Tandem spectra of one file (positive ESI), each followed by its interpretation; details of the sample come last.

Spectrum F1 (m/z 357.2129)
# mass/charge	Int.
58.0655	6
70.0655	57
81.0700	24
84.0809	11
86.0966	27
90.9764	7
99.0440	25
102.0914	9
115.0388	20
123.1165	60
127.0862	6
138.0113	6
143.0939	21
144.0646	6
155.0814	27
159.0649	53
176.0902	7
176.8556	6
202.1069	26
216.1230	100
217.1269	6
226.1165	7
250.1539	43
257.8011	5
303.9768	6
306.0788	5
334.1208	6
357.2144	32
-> Best ion formula, uncertain: C16H29N4O5+. The call may need more than this one scan. Confidence 0.67. Elutes at 188 s.
Peak formulas, by exact mass: 357.2144 C16H29N4O5+ precursor | 250.1539 C13H20N3O2+ loss of C3H9NO3 | 216.1230 C10H18NO4+ loss of C6H11N3O | 202.1069 C9H16NO4+ loss of C7H13N3O | 159.0649 C7H11O4+ loss of C9H18N4O | 155.0814 C7H11N2O2+ | 144.0646 C6H10NO3+ | 127.0862 C6H11N2O+ | 123.1165 C9H15+ | 115.0388 C5H7O3+ | 102.0914 C5H12NO+ | 99.0440 C5H7O2+ | 86.0966 C5H12N+ | 84.0809 C5H10N+ | 81.0700 C6H9+ | 70.0655 C4H8N+ | 58.0655 C3H8N+

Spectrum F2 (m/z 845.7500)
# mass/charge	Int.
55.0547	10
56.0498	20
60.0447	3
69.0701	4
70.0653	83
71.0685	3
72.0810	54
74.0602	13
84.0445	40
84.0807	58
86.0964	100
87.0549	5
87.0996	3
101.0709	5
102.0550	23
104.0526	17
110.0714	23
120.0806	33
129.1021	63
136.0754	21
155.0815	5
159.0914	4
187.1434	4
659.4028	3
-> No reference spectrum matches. No formula scored well. Fragments with one fitting formula: 136.0754 C8H10NO+, 129.1021 C6H13N2O+, 120.0806 C8H10N+, 102.0550 C4H8NO2+, 101.0709 C4H9N2O+, 86.0964 C5H12N+, 84.0807 C5H10N+, 84.0445 C4H6NO+, 74.0602 C3H8NO+, 72.0810 C4H10N+, 70.0653 C4H8N+, 56.0498 C3H6N+, 55.0547 C4H7+. Elutes at 254 s.

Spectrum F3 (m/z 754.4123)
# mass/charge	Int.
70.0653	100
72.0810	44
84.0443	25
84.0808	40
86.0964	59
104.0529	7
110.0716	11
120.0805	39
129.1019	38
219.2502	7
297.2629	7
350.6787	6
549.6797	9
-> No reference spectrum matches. No formula scored well. Fragments with one fitting formula: 129.1019 C6H13N2O+, 120.0805 C8H10N+, 86.0964 C5H12N+, 84.0808 C5H10N+, 84.0443 C4H6NO+, 72.0810 C4H10N+, 70.0653 C4H8N+. Elutes at 215 s.

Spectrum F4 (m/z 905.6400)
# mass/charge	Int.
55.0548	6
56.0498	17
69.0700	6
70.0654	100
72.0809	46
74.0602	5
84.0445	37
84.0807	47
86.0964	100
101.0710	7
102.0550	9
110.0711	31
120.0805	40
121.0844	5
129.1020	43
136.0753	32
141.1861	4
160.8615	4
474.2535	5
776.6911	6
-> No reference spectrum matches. No formula scored well. Fragments with one fitting formula: 136.0753 C8H10NO+, 129.1020 C6H13N2O+, 120.0805 C8H10N+, 110.0711 C5H8N3+, 102.0550 C4H8NO2+, 101.0710 C4H9N2O+, 86.0964 C5H12N+, 84.0807 C5H10N+, 84.0445 C4H6NO+, 74.0602 C3H8NO+, 72.0809 C4H10N+, 70.0654 C4H8N+, 69.0700 C5H9+, 56.0498 C3H6N+, 55.0548 C4H7+. Elutes at 253 s.

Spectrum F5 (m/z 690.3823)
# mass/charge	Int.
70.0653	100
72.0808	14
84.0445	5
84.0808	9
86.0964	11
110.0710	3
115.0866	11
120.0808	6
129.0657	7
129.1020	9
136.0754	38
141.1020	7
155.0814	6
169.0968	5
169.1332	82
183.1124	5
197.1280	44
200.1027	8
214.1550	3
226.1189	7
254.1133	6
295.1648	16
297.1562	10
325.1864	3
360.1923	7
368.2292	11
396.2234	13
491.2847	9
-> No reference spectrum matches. No formula scored well. Fragments with one fitting formula: 169.1332 C9H17N2O+, 155.0814 C7H11N2O2+, 141.1020 C7H13N2O+, 136.0754 C8H10NO+, 129.1020 C6H13N2O+, 129.0657 C5H9N2O2+, 120.0808 C8H10N+, 115.0866 C5H11N2O+, 86.0964 C5H12N+, 84.0808 C5H10N+, 84.0445 C4H6NO+, 72.0808 C4H10N+, 70.0653 C4H8N+. Elutes at 185 s.

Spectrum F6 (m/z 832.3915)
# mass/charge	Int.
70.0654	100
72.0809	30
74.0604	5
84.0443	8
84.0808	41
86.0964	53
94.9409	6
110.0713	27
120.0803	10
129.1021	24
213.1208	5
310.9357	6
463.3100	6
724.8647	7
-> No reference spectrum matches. No formula scored well. Fragments with one fitting formula: 129.1021 C6H13N2O+, 120.0803 C8H10N+, 110.0713 C5H8N3+, 86.0964 C5H12N+, 84.0808 C5H10N+, 84.0443 C4H6NO+, 74.0604 C3H8NO+, 72.0809 C4H10N+, 70.0654 C4H8N+. Elutes at 203 s.

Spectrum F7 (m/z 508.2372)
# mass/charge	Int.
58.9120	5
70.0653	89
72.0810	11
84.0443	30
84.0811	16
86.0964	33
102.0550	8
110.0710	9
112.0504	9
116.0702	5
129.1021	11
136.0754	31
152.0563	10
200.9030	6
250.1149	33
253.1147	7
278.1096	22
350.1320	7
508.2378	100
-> Best ion formula, uncertain: C23H34N5O8+. This scan alone may not settle the call. Confidence 0.72. Elutes at 144 s.
Peak formulas, by exact mass: 508.2378 C23H34N5O8+ precursor | 278.1096 C8H16N5O6+ | 253.1147 C7H17N4O6+ | 250.1149 C7H16N5O5+ | 152.0563 C5H6N5O+ | 136.0754 C8H10NO+ | 129.1021 C6H13N2O+ | 116.0702 C5H10NO2+ | 112.0504 C4H6N3O+ | 110.0710 C5H8N3+ | 102.0550 C4H8NO2+ | 86.0964 C5H12N+ | 84.0811 C5H10N+ | 84.0443 C4H6NO+ | 72.0810 C4H10N+ | 70.0653 C4H8N+

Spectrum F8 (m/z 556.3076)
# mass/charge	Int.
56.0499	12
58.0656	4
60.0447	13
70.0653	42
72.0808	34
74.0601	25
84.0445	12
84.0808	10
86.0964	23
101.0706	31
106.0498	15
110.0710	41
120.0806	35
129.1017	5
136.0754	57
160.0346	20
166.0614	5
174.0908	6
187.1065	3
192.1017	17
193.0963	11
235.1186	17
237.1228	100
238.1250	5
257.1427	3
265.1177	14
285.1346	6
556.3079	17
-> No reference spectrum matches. No formula scored well. Fragments with one fitting formula: 136.0754 C8H10NO+, 120.0806 C8H10N+, 110.0710 C5H8N3+, 106.0498 C3H8NO3+, 101.0706 C4H9N2O+, 86.0964 C5H12N+, 84.0808 C5H10N+, 84.0445 C4H6NO+, 74.0601 C3H8NO+, 72.0808 C4H10N+, 70.0653 C4H8N+, 60.0447 C2H6NO+, 56.0499 C3H6N+. Elutes at 195 s.

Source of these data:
Organism or sample type: Mus musculus
Mass spectrometer: Q Exactive
Study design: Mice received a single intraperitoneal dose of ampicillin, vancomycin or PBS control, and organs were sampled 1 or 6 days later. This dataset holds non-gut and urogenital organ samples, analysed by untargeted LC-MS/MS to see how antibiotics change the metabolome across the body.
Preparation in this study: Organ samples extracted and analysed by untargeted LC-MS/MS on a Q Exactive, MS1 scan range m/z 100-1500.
Run details: sex: female
Data set: ABX 3D Mouse Plates 22-28
Keywords: 3DMouse
MassIVE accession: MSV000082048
